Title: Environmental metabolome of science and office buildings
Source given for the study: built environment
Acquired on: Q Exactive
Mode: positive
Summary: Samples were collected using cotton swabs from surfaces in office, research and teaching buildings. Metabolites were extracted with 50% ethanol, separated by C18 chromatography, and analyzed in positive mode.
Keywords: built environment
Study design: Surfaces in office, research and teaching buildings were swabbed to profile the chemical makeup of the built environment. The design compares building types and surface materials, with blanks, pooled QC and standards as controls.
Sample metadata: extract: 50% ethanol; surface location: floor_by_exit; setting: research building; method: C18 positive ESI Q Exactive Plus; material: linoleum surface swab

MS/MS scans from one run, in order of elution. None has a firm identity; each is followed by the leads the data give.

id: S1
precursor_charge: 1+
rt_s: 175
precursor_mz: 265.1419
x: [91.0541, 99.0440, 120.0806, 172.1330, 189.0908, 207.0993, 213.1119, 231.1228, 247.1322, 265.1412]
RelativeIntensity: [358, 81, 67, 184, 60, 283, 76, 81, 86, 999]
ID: Mass differences fit H2O to 247.1322. By mass alone: 172.1330 C9H18NO2+, 120.0806 C8H10N+, 99.0440 C5H7O2+, 91.0541 C7H7+.

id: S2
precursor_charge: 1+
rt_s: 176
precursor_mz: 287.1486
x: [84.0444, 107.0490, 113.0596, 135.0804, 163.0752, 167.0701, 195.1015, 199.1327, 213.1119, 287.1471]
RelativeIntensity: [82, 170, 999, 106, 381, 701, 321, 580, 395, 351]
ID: Tentative composition C14H23O6+. Estimated probability 0.64.
Assigned peaks: 107.0490 = C7H7O+ | 113.0596 = C6H9O2+ | 135.0804 = C9H11O+ | 167.0701 = C9H11O3+ | 195.1015 = C11H15O3+ | 199.1327 = C11H19O3+ | 213.1119 = C11H17O4+ | 287.1471 = C14H23O6+ precursor
Structure candidates for C14H22O6 [M+H]+, most likely first: C=C(C)C(=O)OCCOCCOCCOC(=O)C(=C)C: 0.11 | not listed: 0.89

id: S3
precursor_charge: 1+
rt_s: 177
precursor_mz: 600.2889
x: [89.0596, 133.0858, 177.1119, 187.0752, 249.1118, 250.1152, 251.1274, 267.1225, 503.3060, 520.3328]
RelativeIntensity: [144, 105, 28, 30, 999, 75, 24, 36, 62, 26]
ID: Tentatively O=S(=O)(O)OCCOCCOCCOCCOCCOCCOCCOCCOCCOCCOCCO (C22H46O15S, [M+NH4]+). A better scan would help confirm this. Estimated probability 0.61.
Assigned peaks: 89.0596 = C4H9O2+ | 133.0858 = C6H13O3+ | 249.1118 = C14H17O4+ | 503.3060 = C22H47O12+
Structure candidates for C22H46O15S [M+NH4]+, most likely first: O=S(=O)(O)OCCOCCOCCOCCOCCOCCOCCOCCOCCOCCOCCO: 0.61 | not listed: 0.39
